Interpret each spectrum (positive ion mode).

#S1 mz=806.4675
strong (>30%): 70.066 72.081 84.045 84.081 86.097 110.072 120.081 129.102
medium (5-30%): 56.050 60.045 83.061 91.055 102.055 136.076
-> By mass alone: 120.081 C8H10N+, 110.072 C5H8N3+, 102.055 C4H8NO2+, 91.055 C7H7+, 86.097 C5H12N+, 84.081 C5H10N+, 84.045 C4H6NO+, 83.061 C4H7N2+, 72.081 C4H10N+, 70.066 C4H8N+, 60.045 C2H6NO+, 56.050 C3H6N+. Formula: undetermined. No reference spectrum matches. Eluted at 2.6 min.

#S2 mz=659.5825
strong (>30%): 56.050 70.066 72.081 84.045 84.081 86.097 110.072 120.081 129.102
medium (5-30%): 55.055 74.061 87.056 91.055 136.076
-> By mass alone: 120.081 C8H10N+, 110.072 C5H8N3+, 91.055 C7H7+, 87.056 C3H7N2O+, 86.097 C5H12N+, 84.081 C5H10N+, 84.045 C4H6NO+, 74.061 C3H8NO+, 72.081 C4H10N+, 70.066 C4H8N+, 56.050 C3H6N+, 55.055 C4H7+. Formula: undetermined. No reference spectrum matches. Eluted at 2.6 min.

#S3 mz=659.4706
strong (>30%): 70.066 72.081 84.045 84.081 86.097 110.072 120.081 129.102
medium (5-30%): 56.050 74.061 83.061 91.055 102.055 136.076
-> By mass alone: 120.081 C8H10N+, 110.072 C5H8N3+, 102.055 C4H8NO2+, 91.055 C7H7+, 86.097 C5H12N+, 84.081 C5H10N+, 84.045 C4H6NO+, 83.061 C4H7N2+, 74.061 C3H8NO+, 72.081 C4H10N+, 70.066 C4H8N+, 56.050 C3H6N+. Formula: undetermined. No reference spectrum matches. Eluted at 2.6 min.

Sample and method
Instrument: Q Exactive Plus
Study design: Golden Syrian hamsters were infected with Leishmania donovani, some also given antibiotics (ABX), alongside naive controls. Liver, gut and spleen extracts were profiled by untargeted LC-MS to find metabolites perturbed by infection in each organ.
This injection: method: C8 column, positive mode, Q Exactive Plus; run type: blank
Project: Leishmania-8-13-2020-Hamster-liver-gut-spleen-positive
